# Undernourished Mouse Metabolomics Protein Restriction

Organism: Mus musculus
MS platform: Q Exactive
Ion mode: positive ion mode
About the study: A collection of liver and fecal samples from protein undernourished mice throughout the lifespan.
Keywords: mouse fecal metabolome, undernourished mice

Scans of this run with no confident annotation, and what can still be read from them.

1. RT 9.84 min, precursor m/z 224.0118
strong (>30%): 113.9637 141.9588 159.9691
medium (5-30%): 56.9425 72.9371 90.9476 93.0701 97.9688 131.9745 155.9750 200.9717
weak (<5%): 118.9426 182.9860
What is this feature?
Likely inorganic or metal-containing ion. (p = 0.80)

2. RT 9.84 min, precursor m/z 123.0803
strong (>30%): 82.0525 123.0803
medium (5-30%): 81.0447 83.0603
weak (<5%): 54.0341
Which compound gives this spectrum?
Ion formula probably C8H11O+. This scan alone may not settle the call.

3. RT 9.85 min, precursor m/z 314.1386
strong (>30%): 268.0965 [C16H14NO3+ (loss of C2H6O)]
medium (5-30%): 184.1120 [C13H14N+ (loss of C5H6O4)] 212.1066 [C14H14NO+ (loss of C4H6O3)] 286.1075 [C16H16NO4+ (loss of C2H4)]
Which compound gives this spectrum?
[M+H]+ of C18H19NO4; best candidate, uncertain: Coumarin 314, CCOC(=O)c1cc2cc3c4c(c2oc1=O)CCCN4CCC3. Class: Coumarins and derivatives. (p = 0.52).
Possible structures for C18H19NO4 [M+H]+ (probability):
Coumarin 314, CCOC(=O)c1cc2cc3c4c(c2oc1=O)CCCN4CCC3 (52%)
none of these (48%)

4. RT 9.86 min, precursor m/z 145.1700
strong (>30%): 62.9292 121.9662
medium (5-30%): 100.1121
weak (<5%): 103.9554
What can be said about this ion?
Likely formula C8H20N2 ([M+H]+, ion C8H21N2+). Much of the strong signal is not assigned to this ion.

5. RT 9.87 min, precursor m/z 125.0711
strong (>30%): 125.0711 [C6H9N2O+ (precursor)]
medium (5-30%): 56.0497 [C3H6N+ (loss of C3H3NO)] 82.0651 [C5H8N+ (loss of HNCO)] 83.0602 [C4H7N2+ (loss of C2H2O)] 97.0761 [C5H9N2+ (loss of CO)]
weak (<5%): 53.9964 [C2NO+ (loss of C4H9N)] 69.0378 91.9104
Which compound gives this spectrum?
Likely formula C6H8N2O ([M+H]+, ion C6H9N2O+). (p = 0.73)

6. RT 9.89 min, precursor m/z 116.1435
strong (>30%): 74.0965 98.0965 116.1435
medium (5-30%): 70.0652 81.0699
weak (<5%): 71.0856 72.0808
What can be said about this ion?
Likely formula C7H17N ([M+H]+, ion C7H18N+).

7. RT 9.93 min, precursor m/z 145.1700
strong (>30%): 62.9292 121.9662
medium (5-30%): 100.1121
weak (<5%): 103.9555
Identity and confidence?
Likely formula C8H20N2 ([M+H]+, ion C8H21N2+). Much of the strong signal is not assigned to this ion.

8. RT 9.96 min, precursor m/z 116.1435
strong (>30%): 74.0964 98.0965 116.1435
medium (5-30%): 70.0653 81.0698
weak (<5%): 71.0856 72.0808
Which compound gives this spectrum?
Likely formula C7H17N ([M+H]+, ion C7H18N+).

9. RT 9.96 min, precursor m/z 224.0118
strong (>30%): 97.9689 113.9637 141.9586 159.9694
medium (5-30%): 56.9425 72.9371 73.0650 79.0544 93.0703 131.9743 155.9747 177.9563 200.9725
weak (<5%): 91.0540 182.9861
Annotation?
Likely inorganic or metal-containing ion. (p = 0.80)

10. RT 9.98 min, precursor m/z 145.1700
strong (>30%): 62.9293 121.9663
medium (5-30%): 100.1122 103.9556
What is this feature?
Likely formula C8H20N2 ([M+H]+, ion C8H21N2+). Much of the strong signal is not assigned to this ion.

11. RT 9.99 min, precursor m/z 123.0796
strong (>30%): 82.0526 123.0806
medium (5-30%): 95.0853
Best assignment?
Ion formula probably C8H11O+. This scan alone may not settle the call.
